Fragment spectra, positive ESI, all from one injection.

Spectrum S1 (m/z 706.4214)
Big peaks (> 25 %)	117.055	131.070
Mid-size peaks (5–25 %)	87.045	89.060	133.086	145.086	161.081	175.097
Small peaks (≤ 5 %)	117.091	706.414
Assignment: Candidate ion formulas, none certain: C31H64NO16+, score 0.62. The first would be C31H60O16 as [M+NH4]+. If C31H64NO16+: peaks explained: 175.097 C8H15O4+, 161.081 C7H13O4+, 145.086 C7H13O3+, 133.086 C6H13O3+, 131.070 C6H11O3+, 117.055 C5H9O3+, 89.060 C4H9O2+, 87.045 C4H7O2+. Eluted at 7.4 min.

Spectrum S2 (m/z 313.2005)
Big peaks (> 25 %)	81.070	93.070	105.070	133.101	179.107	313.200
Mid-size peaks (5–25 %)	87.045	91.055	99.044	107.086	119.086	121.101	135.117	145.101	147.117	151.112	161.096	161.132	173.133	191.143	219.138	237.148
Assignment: Candidate ion formulas, none certain: C17H29O5+, score 0.84. If C17H29O5+: fragment formulas: 237.148 C14H21O3+, 219.138 C14H19O2+, 191.143 C13H19O+, 179.107 C11H15O2+, 161.132 C12H17+, 161.096 C11H13O+, 151.112 C10H15O+, 147.117 C11H15+, 145.101 C11H13+, 135.117 C10H15+, 133.101 C10H13+, 121.101 C9H13+, 119.086 C9H11+, 107.086 C8H11+, 105.070 C8H9+, 99.044 C5H7O2+, 93.070 C7H9+, 91.055 C7H7+, 87.045 C4H7O2+, 81.070 C6H9+. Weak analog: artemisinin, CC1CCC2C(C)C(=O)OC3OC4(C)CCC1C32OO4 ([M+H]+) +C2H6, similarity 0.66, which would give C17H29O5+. Eluted at 7.4 min.

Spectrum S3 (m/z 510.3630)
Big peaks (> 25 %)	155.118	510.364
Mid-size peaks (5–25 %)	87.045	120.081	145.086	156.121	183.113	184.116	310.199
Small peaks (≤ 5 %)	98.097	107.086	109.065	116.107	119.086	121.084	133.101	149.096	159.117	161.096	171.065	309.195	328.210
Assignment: Fragments with one fitting formula: 171.065 C8H11O4+, 161.096 C11H13O+, 159.117 C12H15+, 155.118 C8H15N2O+, 149.096 C10H13O+, 145.086 C7H13O3+, 133.101 C10H13+, 120.081 C8H10N+, 119.086 C9H11+, 116.107 C6H14NO+, 109.065 C7H9O+, 107.086 C8H11+, 98.097 C6H12N+, 87.045 C4H7O2+. Commonly read as 120.081 (phenylalanine immonium), though other structures fit. Eluted at 7.4 min.

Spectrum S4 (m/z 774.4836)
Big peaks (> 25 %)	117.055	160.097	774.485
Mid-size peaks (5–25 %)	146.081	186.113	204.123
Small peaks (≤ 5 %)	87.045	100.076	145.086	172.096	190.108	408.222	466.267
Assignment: Fragments with one fitting formula: 160.097 C7H14NO3+, 146.081 C6H12NO3+, 117.055 C5H9O3+. Eluted at 7.4 min.

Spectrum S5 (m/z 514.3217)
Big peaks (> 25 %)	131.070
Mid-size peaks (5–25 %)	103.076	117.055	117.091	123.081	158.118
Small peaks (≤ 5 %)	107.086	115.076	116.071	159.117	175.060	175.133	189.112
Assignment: Likely formula C23H44O11 ([M+NH4]+, ion C23H48NO11+). (p = 0.84). Eluted at 7.5 min.
Peak formulas, by exact mass: 103.076 C5H11O2+ | 117.055 C5H9O3+ | 117.091 C6H13O2+ | 123.081 C8H11O+ | 131.070 C6H11O3+ | 158.118 C8H16NO2+ | 189.112 C9H17O4+

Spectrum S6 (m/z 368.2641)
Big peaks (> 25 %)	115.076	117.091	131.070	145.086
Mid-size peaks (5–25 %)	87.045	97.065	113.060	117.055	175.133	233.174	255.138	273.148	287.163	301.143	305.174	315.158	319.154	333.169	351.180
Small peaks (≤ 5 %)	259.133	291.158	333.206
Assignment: Ion formula probably C17H38NO7+. (p = 0.72). Eluted at 7.5 min.
Peak formulas, by exact mass: 87.045 C4H7O2+ | 97.065 C6H9O+ | 113.060 C6H9O2+ | 115.076 C6H11O2+ | 117.055 C5H9O3+ | 117.091 C6H13O2+ | 131.070 C6H11O3+ | 145.086 C7H13O3+ | 175.133 C9H19O3+ loss of C8H19NO4 | 233.174 C12H25O4+ loss of C5H13NO3

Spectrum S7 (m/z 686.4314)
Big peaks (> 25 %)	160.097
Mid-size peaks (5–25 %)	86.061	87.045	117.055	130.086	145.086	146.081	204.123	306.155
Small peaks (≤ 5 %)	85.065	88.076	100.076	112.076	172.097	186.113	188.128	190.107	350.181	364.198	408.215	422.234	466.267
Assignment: Candidate ion formulas, none certain: C32H64NO14+, score 0.87. If C32H64NO14+: fragments: 306.155 C13H24NO7+, 204.123 C9H18NO4+, 186.113 C9H16NO3+, 172.097 C8H14NO3+, 160.097 C7H14NO3+, 145.086 C7H13O3+, 117.055 C5H9O3+, 87.045 C4H7O2+. Eluted at 7.6 min.

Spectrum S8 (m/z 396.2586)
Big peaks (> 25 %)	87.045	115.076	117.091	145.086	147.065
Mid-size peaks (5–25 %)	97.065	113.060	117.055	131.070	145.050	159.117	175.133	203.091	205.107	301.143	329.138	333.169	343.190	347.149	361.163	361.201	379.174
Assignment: Candidate ion formulas, none certain: C18H38NO8+, score 0.66. The first would be C18H34O8 as [M+NH4]+. If C18H38NO8+: assigned ions: 205.107 C9H17O5+, 203.091 C9H15O5+, 175.133 C9H19O3+, 159.117 C12H15+, 147.065 C6H11O4+, 145.086 C7H13O3+, 145.050 C6H9O4+, 131.070 C6H11O3+, 117.091 C6H13O2+, 117.055 C5H9O3+, 115.076 C6H11O2+, 113.060 C6H9O2+, 97.065 C6H9O+, 87.045 C4H7O2+. Eluted at 7.6 min.

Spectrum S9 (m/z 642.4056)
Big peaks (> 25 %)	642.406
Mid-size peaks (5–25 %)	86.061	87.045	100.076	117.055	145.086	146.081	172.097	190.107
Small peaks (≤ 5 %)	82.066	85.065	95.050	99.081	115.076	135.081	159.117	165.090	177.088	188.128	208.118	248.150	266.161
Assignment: Candidate ion formulas, none certain: C30H60NO13+, score 0.78. If C30H60NO13+: peaks explained: 266.161 C11H24NO6+, 248.150 C11H22NO5+, 208.118 C8H18NO5+, 190.107 C8H16NO4+, 188.128 C9H18NO3+, 172.097 C8H14NO3+, 159.117 C12H15+, 145.086 C7H13O3+, 135.081 C9H11O+, 117.055 C5H9O3+, 115.076 C6H11O2+, 99.081 C6H11O+, 95.050 C6H7O+, 87.045 C4H7O2+, 85.065 C5H9O+. Eluted at 7.6 min.

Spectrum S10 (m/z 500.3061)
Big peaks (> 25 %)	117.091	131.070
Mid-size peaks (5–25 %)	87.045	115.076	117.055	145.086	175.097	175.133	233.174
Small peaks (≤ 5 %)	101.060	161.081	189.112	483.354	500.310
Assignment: Ion formula probably C22H46NO11+. (p = 0.67). Eluted at 7.7 min.
Peak formulas, by exact mass: 87.045 C4H7O2+ | 115.076 C6H11O2+ | 117.055 C5H9O3+ | 117.091 C6H13O2+ | 131.070 C6H11O3+ | 145.086 C7H13O3+ | 175.097 C8H15O4+ | 175.133 C9H19O3+ | 233.174 C12H25O4+ | 500.310 C22H46NO11+ precursor

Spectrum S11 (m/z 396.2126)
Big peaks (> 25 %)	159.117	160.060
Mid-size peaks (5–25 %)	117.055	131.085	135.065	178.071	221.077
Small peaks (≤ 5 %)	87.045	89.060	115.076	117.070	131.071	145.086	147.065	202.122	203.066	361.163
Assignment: Ion formula probably C19H30N3O6+. (p = 0.82). Eluted at 7.7 min.
Peak formulas, by exact mass: 89.060 C4H9O2+ | 117.055 C5H9O3+ | 131.085 C10H11+ | 135.065 C5H11O4+ | 147.065 C6H11O4+ | 159.117 C12H15+ | 160.060 C6H10NO4+ | 178.071 C6H12NO5+ | 202.122 C13H16NO+ loss of C6H14N2O5 | 221.077 C7H13N2O6+ loss of C12H17N

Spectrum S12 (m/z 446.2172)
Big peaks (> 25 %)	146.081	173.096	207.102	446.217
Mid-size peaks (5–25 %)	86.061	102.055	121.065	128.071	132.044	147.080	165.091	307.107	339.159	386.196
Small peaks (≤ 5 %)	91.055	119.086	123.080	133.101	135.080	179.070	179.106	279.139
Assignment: Likely formula C24H31NO7 ([M+H]+, ion C24H32NO7+). Likely class: Benzene and substituted derivatives. (p = 0.90). Eluted at 7.7 min.
Peak formulas, by exact mass: 86.061 C4H8NO+ | 91.055 C7H7+ | 102.055 C4H8NO2+ | 119.086 C9H11+ | 121.065 C8H9O+ | 128.071 C6H10NO2+ | 132.044 C8H6NO+ | 135.080 C9H11O+ | 146.081 C6H12NO3+ | 147.080 C10H11O+ | 165.091 C10H13O2+ | 173.096 C12H13O+ | 179.106 C11H15O2+ | 207.102 C12H15O3+ | 386.196 C22H28NO5+ loss of C2H4O2 | 446.217 C24H32NO7+ precursor

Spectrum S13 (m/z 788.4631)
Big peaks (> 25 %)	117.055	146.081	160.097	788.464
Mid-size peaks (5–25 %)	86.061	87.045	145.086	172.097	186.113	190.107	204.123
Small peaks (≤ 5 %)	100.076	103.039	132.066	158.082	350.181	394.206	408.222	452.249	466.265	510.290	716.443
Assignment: Fragments with one fitting formula: 172.097 C8H14NO3+, 160.097 C7H14NO3+, 146.081 C6H12NO3+, 145.086 C7H13O3+, 117.055 C5H9O3+, 87.045 C4H7O2+, 86.061 C4H8NO+. Eluted at 7.7 min.

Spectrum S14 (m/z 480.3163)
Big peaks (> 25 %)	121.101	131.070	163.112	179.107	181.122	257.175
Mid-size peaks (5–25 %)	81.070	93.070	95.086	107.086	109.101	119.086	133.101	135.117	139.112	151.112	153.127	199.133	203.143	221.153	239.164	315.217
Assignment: Likely formula C23H42O9 ([M+NH4]+, ion C23H46NO9+). (p = 0.84). Eluted at 7.7 min.
Peak formulas, by exact mass: 81.070 C6H9+ | 93.070 C7H9+ | 95.086 C7H11+ | 107.086 C8H11+ | 109.101 C8H13+ | 119.086 C9H11+ | 121.101 C9H13+ | 131.070 C6H11O3+ | 133.101 C10H13+ | 135.117 C10H15+ | 139.112 C9H15O+ | 151.112 C10H15O+ | 153.127 C10H17O+ | 163.112 C11H15O+ | 179.107 C11H15O2+ | 181.122 C11H17O2+ | 199.133 C11H19O3+ | 203.143 C14H19O+ | 221.153 C14H21O2+ | 239.164 C14H23O3+ | 257.175 C14H25O4+ | 315.217 C17H31O5+ loss of C6H15NO4

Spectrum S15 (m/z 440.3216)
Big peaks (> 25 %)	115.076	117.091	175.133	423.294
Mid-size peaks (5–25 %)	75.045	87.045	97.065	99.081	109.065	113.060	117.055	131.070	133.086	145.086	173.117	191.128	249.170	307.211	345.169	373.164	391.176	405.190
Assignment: Likely formula C21H42O8 ([M+NH4]+, ion C21H46NO8+). (p = 0.88). Eluted at 7.7 min.
Peak formulas, by exact mass: 75.045 C3H7O2+ | 87.045 C4H7O2+ | 97.065 C6H9O+ | 99.081 C6H11O+ | 109.065 C7H9O+ | 113.060 C6H9O2+ | 115.076 C6H11O2+ | 117.055 C5H9O3+ | 117.091 C6H13O2+ | 131.070 C6H11O3+ | 133.086 C6H13O3+ | 145.086 C7H13O3+ | 173.117 C9H17O3+ | 175.133 C9H19O3+ | 191.128 C9H19O4+ | 249.170 C12H25O5+ loss of C9H21NO3 | 307.211 C15H31O6+ loss of C6H15NO2

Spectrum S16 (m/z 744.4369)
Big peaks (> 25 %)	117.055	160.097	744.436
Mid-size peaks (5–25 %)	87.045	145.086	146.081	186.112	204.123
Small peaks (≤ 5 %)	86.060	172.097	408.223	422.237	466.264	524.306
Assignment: Fragments with one fitting formula: 160.097 C7H14NO3+, 146.081 C6H12NO3+, 145.086 C7H13O3+, 117.055 C5H9O3+, 87.045 C4H7O2+. Eluted at 7.8 min.

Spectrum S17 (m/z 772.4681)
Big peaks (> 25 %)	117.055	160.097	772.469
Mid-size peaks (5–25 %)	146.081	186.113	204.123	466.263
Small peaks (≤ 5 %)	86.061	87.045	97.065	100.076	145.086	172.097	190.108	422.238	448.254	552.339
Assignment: Fragments with one fitting formula: 160.097 C7H14NO3+, 146.081 C6H12NO3+, 117.055 C5H9O3+. Eluted at 7.8 min.

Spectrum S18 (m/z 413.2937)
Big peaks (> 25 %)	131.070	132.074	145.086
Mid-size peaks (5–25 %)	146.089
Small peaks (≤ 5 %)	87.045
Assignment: Ion formula probably C19H42NO8+. The selected precursor is its M+1 isotope peak. (p = 0.53). Eluted at 7.8 min.

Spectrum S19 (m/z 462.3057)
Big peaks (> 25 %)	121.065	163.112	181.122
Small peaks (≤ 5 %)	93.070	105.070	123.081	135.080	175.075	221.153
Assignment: Ion formula probably C23H44NO8+. This ion alone may not settle the call. (p = 0.65). Eluted at 7.8 min.
Peak formulas, by exact mass: 121.065 C8H9O+ | 163.112 C11H15O+ | 181.122 C11H17O2+ | 221.153 C14H21O2+

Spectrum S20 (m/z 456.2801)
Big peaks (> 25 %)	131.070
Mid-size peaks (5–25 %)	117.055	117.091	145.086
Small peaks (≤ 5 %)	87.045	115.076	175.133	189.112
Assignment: Likely formula C20H38O10 ([M+NH4]+, ion C20H42NO10+). (p = 0.77). Eluted at 7.9 min.
Peak formulas, by exact mass: 117.055 C5H9O3+ | 117.091 C6H13O2+ | 131.070 C6H11O3+ | 145.086 C7H13O3+ | 175.133 C9H19O3+

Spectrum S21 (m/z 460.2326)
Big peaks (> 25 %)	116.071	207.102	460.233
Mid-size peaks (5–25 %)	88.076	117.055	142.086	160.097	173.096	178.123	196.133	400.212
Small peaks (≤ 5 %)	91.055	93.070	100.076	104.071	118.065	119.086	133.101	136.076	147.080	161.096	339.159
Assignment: Ion formula probably C25H34NO7+. (p = 0.75). Eluted at 7.9 min.
Peak formulas, by exact mass: 88.076 C4H10NO+ | 91.055 C7H7+ | 93.070 C7H9+ | 100.076 C5H10NO+ | 104.071 C4H10NO2+ | 116.071 C5H10NO2+ | 117.055 C5H9O3+ | 118.065 C8H8N+ | 119.086 C9H11+ | 133.101 C10H13+ | 136.076 C8H10NO+ | 142.086 C7H12NO2+ | 147.080 C10H11O+ | 160.097 C7H14NO3+ | 161.096 C11H13O+ | 173.096 C12H13O+ | 178.123 C11H16NO+ | 196.133 C11H18NO2+ | 207.102 C12H15O3+ | 400.212 C23H30NO5+ loss of C2H4O2 | 460.233 C25H34NO7+ precursor

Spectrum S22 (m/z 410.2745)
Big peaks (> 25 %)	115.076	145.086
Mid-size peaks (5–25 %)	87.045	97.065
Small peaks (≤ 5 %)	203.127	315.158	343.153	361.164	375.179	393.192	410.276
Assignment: Candidate ion formulas, none certain: C19H40NO8+, score 0.84. The first would be C19H36O8 as [M+NH4]+. If C19H40NO8+: main product ions: 145.086 C7H13O3+, 115.076 C6H11O2+, 97.065 C6H9O+, 87.045 C4H7O2+. Eluted at 7.9 min.

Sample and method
Source given for the study: environmental samples
MS platform: Q Exactive
Preparation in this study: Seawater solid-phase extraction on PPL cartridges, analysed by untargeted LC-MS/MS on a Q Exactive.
Material: coastal sea water DOM
Extract: PPL solid-phase extraction
Data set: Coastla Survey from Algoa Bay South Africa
